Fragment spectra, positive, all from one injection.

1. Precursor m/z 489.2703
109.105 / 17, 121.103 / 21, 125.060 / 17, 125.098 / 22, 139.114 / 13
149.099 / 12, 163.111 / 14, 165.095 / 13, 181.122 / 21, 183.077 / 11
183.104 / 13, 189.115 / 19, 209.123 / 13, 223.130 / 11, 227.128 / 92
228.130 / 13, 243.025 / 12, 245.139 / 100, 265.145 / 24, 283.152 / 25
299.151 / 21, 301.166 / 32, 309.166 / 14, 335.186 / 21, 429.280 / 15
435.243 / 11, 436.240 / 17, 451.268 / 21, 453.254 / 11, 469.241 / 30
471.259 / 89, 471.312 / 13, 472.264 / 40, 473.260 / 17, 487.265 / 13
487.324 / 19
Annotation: Possibly a dimer of the ion at 245.139. Neutral losses: H2O to 471.259. Formula candidates: C25H37N4O6+, score 0.18. It comes off at 4.5 min.

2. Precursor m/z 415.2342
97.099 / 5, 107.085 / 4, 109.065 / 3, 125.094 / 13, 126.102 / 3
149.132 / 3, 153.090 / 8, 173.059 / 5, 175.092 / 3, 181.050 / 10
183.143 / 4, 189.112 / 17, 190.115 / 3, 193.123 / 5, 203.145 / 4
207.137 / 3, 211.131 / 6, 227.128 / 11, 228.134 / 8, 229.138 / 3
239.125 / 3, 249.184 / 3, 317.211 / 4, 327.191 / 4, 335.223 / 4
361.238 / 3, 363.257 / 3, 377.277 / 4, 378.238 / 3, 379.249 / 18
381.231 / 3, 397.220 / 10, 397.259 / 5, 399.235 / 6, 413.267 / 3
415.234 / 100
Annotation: Ion formula probably C21H35O8+. This scan alone may not settle the call. It comes off at 4.5 min.

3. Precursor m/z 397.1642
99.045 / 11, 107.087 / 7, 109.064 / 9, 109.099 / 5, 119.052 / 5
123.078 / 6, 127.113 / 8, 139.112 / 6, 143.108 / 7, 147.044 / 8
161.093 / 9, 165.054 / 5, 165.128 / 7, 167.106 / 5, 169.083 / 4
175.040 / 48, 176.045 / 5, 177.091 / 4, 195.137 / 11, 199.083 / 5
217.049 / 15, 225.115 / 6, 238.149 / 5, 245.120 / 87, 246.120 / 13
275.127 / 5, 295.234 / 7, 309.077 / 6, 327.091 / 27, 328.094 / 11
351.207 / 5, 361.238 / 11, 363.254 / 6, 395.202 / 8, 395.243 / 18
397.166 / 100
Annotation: Ion formula probably C23H25O6+. This scan alone may not settle the call. It comes off at 4.4 min.

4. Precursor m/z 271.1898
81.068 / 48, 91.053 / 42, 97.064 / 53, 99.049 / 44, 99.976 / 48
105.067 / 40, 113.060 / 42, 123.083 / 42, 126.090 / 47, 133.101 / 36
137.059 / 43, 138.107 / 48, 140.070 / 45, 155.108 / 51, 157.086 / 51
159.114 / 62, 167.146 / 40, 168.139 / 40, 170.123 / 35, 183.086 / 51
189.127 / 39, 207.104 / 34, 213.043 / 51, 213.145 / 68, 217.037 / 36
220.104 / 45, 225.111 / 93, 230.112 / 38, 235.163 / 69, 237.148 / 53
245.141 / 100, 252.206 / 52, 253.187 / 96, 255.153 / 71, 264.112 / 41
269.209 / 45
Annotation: Ion formula probably C15H27O4+. This scan alone may not settle the call. Much of the strong signal is not assigned to this ion. It comes off at 4.5 min.

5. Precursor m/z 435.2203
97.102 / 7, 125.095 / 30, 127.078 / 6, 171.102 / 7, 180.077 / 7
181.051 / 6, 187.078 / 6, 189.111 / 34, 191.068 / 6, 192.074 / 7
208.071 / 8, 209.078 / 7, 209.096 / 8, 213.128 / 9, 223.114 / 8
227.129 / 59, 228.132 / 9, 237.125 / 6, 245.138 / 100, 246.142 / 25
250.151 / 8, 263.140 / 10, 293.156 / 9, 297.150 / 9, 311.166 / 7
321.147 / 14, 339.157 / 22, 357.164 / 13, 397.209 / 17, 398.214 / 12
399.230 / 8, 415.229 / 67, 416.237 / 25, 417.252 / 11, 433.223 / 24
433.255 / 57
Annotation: Tentatively Triamcinolone acetonide, CC1(C)OC2CC3C4CCC5=CC(=O)C=CC5(C)C4(F)C(O)CC3(C)C2(C(=O)CO)O1 or a related isomer (C24H31FO6, [M+H]+). This scan alone may not settle the call. It comes off at 4.4 min.
Possible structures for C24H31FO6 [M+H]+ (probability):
- Triamcinolone acetonide, CC1(C)OC2CC3C4CCC5=CC(=O)C=CC5(C)C4(F)C(O)CC3(C)C2(C(=O)CO)O1: 0.39
- none of these: 0.61
Fragment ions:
- 293.156: C17H22FO3+
- 245.138: C12H21O5+
- 223.114: C13H16FO2+
- 189.111: C9H17O4+
- 181.051: C6H10FO5+
- 171.102: C9H15O3+
- 125.095: C8H13O+
- 97.102: C7H13+

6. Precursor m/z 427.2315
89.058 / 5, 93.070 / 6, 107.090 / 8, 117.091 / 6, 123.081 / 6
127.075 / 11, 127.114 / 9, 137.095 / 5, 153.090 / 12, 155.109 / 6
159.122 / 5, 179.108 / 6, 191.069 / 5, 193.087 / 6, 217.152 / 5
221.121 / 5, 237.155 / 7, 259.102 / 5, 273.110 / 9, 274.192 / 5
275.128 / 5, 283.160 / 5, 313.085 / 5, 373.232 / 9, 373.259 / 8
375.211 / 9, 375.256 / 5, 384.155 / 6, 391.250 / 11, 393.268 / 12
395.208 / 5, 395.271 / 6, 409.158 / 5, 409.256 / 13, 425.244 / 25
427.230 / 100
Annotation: Ion formula probably C20H36NaO8+. This ion alone may not settle the call. It comes off at 4.4 min.

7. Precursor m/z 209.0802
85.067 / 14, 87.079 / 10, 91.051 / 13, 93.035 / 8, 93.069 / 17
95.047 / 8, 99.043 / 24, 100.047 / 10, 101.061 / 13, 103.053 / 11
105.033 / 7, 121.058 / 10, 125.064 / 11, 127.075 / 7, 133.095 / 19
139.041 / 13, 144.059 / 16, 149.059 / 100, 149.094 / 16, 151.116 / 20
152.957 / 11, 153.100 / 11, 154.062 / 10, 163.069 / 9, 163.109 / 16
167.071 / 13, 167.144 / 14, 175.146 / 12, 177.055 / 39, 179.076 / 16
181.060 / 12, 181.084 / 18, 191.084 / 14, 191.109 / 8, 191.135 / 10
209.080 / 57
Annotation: The ion is C11H13O4+. It comes off at 4.4 min.

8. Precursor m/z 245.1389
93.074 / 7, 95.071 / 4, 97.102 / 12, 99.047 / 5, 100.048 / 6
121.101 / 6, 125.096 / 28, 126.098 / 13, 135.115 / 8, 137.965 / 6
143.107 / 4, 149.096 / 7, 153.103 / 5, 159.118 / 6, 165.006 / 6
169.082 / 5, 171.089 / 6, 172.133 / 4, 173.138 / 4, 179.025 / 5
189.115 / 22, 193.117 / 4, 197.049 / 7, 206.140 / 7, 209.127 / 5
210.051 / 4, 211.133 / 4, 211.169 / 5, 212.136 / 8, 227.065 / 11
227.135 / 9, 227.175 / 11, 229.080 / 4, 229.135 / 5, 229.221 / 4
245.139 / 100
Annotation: Ion formula probably C12H21O5+. This scan alone may not settle the call. It comes off at 4.5 min.

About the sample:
Source given for the study: Homo sapiens
Mass spectrometer: maXis
Preparation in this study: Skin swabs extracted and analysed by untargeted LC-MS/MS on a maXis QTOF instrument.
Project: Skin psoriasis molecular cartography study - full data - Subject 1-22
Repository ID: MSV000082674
